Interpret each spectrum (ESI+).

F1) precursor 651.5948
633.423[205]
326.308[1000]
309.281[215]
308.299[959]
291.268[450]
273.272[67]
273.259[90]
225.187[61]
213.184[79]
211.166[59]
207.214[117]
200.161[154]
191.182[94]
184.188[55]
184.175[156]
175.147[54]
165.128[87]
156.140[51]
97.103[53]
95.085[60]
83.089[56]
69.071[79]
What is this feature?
Ion formula probably C40H79N2O4+. tR 8.2 min.
Candidates for C20H39NO2 [2M+H]+, with the chance of each: CCCCCCCCC1OC1CCCCCCCCCC(N)=O (in silico): 0.12 | 7-(2-amino-5-octylcyclopentyl)heptanoic acid, CCCCCCCCC1CCC(N)C1CCCCCCC(=O)O: 0.05 | none of these: 0.83
Peak formulas, by exact mass: m/z 69.071 C5H9+ | m/z 95.085 C7H11+ | m/z 97.103 C7H13+ | m/z 156.140 C9H18NO+ | m/z 165.128 C11H17O+ | m/z 175.147 C13H19+ | m/z 191.182 C14H23+ | m/z 207.214 C15H27+ | m/z 213.184 C13H25O2+ | m/z 225.187 C14H25O2+ | m/z 273.259 C20H33+ | m/z 308.299 C20H38NO+ | m/z 309.281 C20H37O2+ | m/z 326.308 C20H40NO2+

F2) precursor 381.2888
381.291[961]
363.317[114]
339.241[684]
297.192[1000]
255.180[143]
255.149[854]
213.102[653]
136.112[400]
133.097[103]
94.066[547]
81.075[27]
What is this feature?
Composition C25H37N2O+; not identified further. tR 8.1 min.
Peak formulas, by exact mass: m/z 94.066 C6H8N+ | m/z 136.112 C9H14N+ | m/z 213.102 C13H13N2O+ | m/z 255.149 C16H19N2O+ | m/z 339.241 C22H31N2O+ loss of C3H6 | m/z 381.291 precursor

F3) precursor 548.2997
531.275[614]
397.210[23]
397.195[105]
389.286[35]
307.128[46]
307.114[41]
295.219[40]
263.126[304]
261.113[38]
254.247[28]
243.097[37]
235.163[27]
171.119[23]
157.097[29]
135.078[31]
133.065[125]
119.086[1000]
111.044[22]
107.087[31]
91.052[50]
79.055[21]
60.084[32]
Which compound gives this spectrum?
Likely formula C33H38O6 ([M+NH4]+, ion C33H42NO6+). tR 8.1 min.
Peak formulas, by exact mass: m/z 119.086 C9H11+ | m/z 133.065 C9H9O+ | m/z 263.126 C15H19O4+ | m/z 531.275 C33H39O6+ loss of NH3

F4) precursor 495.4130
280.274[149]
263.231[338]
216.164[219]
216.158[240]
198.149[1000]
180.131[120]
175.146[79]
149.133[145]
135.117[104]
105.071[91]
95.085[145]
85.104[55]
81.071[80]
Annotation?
By mass alone: 81.071 C6H9+. Candidate ion formulas, none certain: C29H55N2O4+, score 0.17. tR 8.1 min.

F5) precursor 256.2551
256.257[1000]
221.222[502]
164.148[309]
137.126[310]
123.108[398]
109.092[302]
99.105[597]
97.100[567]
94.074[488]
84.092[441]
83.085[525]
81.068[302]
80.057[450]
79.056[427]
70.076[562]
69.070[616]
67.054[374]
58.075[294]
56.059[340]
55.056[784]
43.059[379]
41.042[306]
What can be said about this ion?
By mass alone: 55.056 C4H7+. tR 8.1 min.

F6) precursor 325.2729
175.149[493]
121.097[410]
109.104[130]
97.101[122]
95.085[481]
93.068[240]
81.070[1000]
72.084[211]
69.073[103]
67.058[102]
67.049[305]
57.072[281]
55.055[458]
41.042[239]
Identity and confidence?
Candidate ion formulas, none certain: C20H37O3+, score 0.67. Under C20H37O3+: main product ions: 175.149 C13H19+, 97.101 C7H13+, 95.085 C7H11+, 81.070 C6H9+, 57.072 C4H9+, 55.055 C4H7+. tR 8.2 min.

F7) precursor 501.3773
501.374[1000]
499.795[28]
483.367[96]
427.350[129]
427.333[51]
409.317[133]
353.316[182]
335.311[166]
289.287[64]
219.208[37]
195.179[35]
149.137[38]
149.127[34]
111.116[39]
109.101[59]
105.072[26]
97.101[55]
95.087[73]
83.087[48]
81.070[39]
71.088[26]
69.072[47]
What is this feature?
Ion formula probably C28H53O7+. This scan alone may not settle the call. tR 8.1 min.

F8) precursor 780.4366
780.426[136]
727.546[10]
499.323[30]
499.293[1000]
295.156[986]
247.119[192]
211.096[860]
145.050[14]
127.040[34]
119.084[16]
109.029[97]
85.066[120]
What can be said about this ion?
[M+NH4]+ of C37H62O16; a weak lead is CCC(C)C(=O)OC1C(COC(=O)CC(C)C)OC(COC(=O)CC(C)C)(OC2OC(CO)C(O)C(O)C2OC(=O)CC(C)C)C1OC(=O)CC(C)C or something close to it. Likely class: Saccharolipids. tR 8.1 min.
Candidates for C37H62O16 [M+NH4]+, with the chance of each: CC(C)CC(=O)OCC1OC(COC(=O)CC(C)C)(OC2OC(CO)C(O)C(O)C2OC(=O)CC(C)C)C(OC(=O)CC(C)C)C1OC(=O)CC(C)C: 0.07 | CCC(C)C(=O)OC1C(COC(=O)CC(C)C)OC(COC(=O)CC(C)C)(OC2OC(CO)C(O)C(O)C2OC(=O)CC(C)C)C1OC(=O)CC(C)C: 0.05 | CCC(C)C(=O)OCC1(OC2OC(CO)C(O)C(O)C2OC(=O)CC(C)C)OC(COC(=O)CC(C)C)C(OC(=O)CC(C)C)C1OC(=O)CC(C)C: 0.04 | none of these: 0.84
Peak formulas, by exact mass: m/z 85.066 C5H9O+ | m/z 109.029 C6H5O2+ | m/z 211.096 C11H15O4+ | m/z 247.119 C11H19O6+ | m/z 295.156 C16H23O5+ | m/z 499.293 C26H43O9+

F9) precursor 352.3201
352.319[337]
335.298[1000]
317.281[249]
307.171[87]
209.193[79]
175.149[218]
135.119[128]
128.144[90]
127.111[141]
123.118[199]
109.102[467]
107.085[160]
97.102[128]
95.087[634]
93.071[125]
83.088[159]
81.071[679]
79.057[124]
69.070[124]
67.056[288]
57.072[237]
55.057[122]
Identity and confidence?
Likely formula C22H38O2 ([M+NH4]+, ion C22H42NO2+). tR 8.2 min.
Peak formulas, by exact mass: m/z 67.056 C5H7+ | m/z 69.070 C5H9+ | m/z 81.071 C6H9+ | m/z 93.071 C7H9+ | m/z 95.087 C7H11+ | m/z 97.102 C7H13+ | m/z 107.085 C8H11+ | m/z 109.102 C8H13+ | m/z 123.118 C9H15+ | m/z 127.111 C8H15O+ | m/z 135.119 C10H15+ | m/z 175.149 C13H19+ | m/z 209.193 C14H25O+ | m/z 335.298 C22H39O2+ loss of NH3 | m/z 352.319 precursor

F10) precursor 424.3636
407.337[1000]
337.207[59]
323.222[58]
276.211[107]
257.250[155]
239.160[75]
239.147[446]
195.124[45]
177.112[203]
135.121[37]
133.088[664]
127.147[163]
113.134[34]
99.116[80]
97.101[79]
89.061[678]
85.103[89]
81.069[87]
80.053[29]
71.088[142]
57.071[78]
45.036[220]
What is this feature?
Likely Laureth-5, CCCCCCCCCCCCOCCOCCOCCOCCOCCO or a close isomer (C22H46O6, [M+NH4]+). tR 8.1 min.
Candidates for C22H46O6 [M+NH4]+, with the chance of each: Laureth-5, CCCCCCCCCCCCOCCOCCOCCOCCOCCO: 0.78 | none of these: 0.22
Peak formulas, by exact mass: m/z 57.071 C4H9+ | m/z 81.069 C6H9+ | m/z 85.103 C6H13+ | m/z 97.101 C7H13+ | m/z 99.116 C7H15+ | m/z 127.147 C9H19+ | m/z 195.124 C8H19O5+ | m/z 407.337 C22H47O6+ loss of NH3

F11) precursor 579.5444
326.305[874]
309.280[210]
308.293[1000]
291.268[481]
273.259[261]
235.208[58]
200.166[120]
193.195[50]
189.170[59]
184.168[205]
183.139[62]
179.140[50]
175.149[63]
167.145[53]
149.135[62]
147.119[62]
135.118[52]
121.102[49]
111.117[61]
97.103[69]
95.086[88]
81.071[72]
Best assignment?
By mass alone: 149.135 C11H17+, 111.117 C8H15+, 97.103 C7H13+, 81.071 C6H9+. Candidate ion formulas, none certain: C36H71N2O3+, score 0.23. tR 8.2 min.

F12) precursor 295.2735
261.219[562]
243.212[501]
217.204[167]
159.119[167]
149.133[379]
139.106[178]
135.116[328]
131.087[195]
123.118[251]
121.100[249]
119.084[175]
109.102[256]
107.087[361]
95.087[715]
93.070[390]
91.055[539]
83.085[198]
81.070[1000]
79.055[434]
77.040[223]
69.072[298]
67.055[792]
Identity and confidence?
Ion formula probably C18H35N2O+. This ion alone may not settle the call. tR 8.1 min.
Peak formulas, by exact mass: m/z 67.055 C5H7+ | m/z 77.040 C6H5+ | m/z 79.055 C6H7+ | m/z 81.070 C6H9+ | m/z 83.085 C6H11+ | m/z 91.055 C7H7+ | m/z 93.070 C7H9+ | m/z 95.087 C7H11+ | m/z 107.087 C8H11+ | m/z 109.102 C8H13+ | m/z 119.084 C9H11+ | m/z 121.100 C9H13+ | m/z 123.118 C9H15+ | m/z 131.087 C10H11+ | m/z 135.116 C10H15+ | m/z 149.133 C11H17+ | m/z 159.119 C12H15+

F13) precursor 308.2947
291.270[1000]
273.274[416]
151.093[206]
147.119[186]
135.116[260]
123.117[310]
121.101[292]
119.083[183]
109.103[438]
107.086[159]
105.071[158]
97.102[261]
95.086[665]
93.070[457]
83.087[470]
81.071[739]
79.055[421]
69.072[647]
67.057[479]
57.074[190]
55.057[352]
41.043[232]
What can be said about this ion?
Likely formula C20H37NO ([M+H]+, ion C20H38NO+). tR 8.1 min.
Peak formulas, by exact mass: m/z 69.072 C5H9+ | m/z 79.055 C6H7+ | m/z 81.071 C6H9+ | m/z 83.087 C6H11+ | m/z 93.070 C7H9+ | m/z 95.086 C7H11+ | m/z 97.102 C7H13+ | m/z 105.071 C8H9+ | m/z 107.086 C8H11+ | m/z 109.103 C8H13+ | m/z 121.101 C9H13+ | m/z 123.117 C9H15+ | m/z 135.116 C10H15+ | m/z 291.270 C20H35O+ loss of NH3

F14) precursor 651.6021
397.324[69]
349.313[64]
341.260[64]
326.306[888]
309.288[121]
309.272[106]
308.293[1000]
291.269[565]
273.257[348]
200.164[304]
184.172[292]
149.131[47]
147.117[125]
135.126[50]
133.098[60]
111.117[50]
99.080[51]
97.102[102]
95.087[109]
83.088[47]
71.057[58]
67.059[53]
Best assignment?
Ion formula probably C40H79N2O4+. tR 8.2 min.
Peak formulas, by exact mass: m/z 95.087 C7H11+ | m/z 97.102 C7H13+ | m/z 99.080 C6H11O+ | m/z 111.117 C8H15+ | m/z 133.098 C5H13N2O2+ | m/z 147.117 C11H15+ | m/z 184.172 C11H22NO+ | m/z 200.164 C11H22NO2+ | m/z 291.269 C20H35O+ | m/z 308.293 C20H38NO+ | m/z 309.288 C19H37N2O+ | m/z 326.306 C20H40NO2+ | m/z 349.313 C23H41O2+

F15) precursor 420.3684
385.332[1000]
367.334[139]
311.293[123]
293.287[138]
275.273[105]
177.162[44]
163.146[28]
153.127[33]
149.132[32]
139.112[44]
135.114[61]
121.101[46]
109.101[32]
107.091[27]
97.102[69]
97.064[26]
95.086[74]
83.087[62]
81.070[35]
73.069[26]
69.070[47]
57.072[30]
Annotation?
A weak lead: MG 20:0;O, C23H46O5, [M+NH4]+. tR 8.1 min.
Peak formulas, by exact mass: m/z 69.070 C5H9+ | m/z 83.087 C6H11+ | m/z 95.086 C7H11+ | m/z 97.102 C7H13+ | m/z 121.101 C9H13+ | m/z 139.112 C9H15O+ | m/z 275.273 C20H35+ | m/z 293.287 C20H37O+ | m/z 311.293 C20H39O2+ | m/z 385.332 C23H45O4+ loss of H2O + NH3

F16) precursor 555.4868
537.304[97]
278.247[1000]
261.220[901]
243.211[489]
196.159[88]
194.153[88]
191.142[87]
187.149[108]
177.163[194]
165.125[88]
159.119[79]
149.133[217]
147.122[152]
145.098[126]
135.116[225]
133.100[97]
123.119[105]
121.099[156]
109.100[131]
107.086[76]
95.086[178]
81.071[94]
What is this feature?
Ion formula probably C36H63N2O2+. tR 8.1 min.
Peak formulas, by exact mass: m/z 81.071 C6H9+ | m/z 95.086 C7H11+ | m/z 107.086 C8H11+ | m/z 109.100 C8H13+ | m/z 123.119 C9H15+ | m/z 135.116 C10H15+ | m/z 145.098 C6H13N2O2+ | m/z 149.133 C11H17+ | m/z 159.119 C12H15+ | m/z 177.163 C13H21+ | m/z 187.149 C14H19+ | m/z 191.142 C13H19O+ | m/z 194.153 C12H20NO+ | m/z 243.211 C18H27+ | m/z 261.220 C18H29O+ | m/z 278.247 C18H32NO+

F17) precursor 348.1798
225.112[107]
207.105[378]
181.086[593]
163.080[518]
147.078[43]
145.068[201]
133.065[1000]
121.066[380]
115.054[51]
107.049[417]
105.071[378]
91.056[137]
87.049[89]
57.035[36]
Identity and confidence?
Likely formula C19H22O5 ([M+NH4]+, ion C19H26NO5+). tR 8.1 min.
Peak formulas, by exact mass: m/z 91.056 C7H7+ | m/z 105.071 C8H9+ | m/z 107.049 C7H7O+ | m/z 115.054 C9H7+ | m/z 121.066 C8H9O+ | m/z 133.065 C9H9O+ | m/z 181.086 C10H13O3+ | m/z 225.112 C12H17O4+

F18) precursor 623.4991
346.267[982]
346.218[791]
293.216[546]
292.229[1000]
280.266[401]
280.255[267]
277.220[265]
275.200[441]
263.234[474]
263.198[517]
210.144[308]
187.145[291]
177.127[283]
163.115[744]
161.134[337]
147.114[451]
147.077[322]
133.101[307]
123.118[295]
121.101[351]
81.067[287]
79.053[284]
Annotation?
By mass alone: 123.118 C9H15+. tR 8.1 min.

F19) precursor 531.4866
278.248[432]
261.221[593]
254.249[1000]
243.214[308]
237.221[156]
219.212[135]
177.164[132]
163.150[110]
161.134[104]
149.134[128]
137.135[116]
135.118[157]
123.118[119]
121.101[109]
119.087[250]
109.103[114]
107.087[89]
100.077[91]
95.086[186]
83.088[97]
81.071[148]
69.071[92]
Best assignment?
By mass alone: 163.150 C12H19+, 149.134 C11H17+, 135.118 C10H15+, 123.118 C9H15+, 109.103 C8H13+, 107.087 C8H11+, 81.071 C6H9+, 69.071 C5H9+. Candidate ion formulas, none certain: C34H63N2O2+, score 0.31. tR 8.1 min.

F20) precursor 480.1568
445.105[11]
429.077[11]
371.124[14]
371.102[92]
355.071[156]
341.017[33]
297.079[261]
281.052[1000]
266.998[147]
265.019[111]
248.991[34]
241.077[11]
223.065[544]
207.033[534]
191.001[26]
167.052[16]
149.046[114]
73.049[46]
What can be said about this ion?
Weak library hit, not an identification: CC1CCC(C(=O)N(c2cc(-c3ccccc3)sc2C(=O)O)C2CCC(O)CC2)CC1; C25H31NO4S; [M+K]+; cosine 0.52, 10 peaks. tR 8.1 min.

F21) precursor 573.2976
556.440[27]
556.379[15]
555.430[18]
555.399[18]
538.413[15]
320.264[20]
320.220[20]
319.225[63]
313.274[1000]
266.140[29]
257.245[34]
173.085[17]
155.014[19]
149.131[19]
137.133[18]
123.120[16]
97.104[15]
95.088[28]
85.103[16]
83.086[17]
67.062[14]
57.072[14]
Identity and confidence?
A weak lead: LPI 16:0, C25H49O12P, [M+H]+. tR 8.2 min.
Peak formulas, by exact mass: m/z 313.274 C19H37O3+

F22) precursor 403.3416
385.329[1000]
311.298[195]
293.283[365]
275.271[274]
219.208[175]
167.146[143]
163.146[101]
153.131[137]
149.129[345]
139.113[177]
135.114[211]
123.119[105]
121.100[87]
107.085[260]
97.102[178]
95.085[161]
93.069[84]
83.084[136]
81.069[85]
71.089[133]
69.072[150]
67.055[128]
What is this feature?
Ion formula probably C23H47O5+. tR 8.1 min.
Peak formulas, by exact mass: m/z 67.055 C5H7+ | m/z 81.069 C6H9+ | m/z 83.084 C6H11+ | m/z 93.069 C7H9+ | m/z 95.085 C7H11+ | m/z 97.102 C7H13+ | m/z 107.085 C8H11+ | m/z 121.100 C9H13+ | m/z 123.119 C9H15+ | m/z 139.113 C9H15O+ | m/z 275.271 C20H35+ | m/z 293.283 C20H37O+ | m/z 311.298 C20H39O2+ loss of C3H8O3 | m/z 385.329 C23H45O4+ loss of H2O

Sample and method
Acquired on: TripleTOF 5600
Method: positive mode, TripleTOF 5600
Run type: pooled QC
Title: Nitrogen deposition soil samples
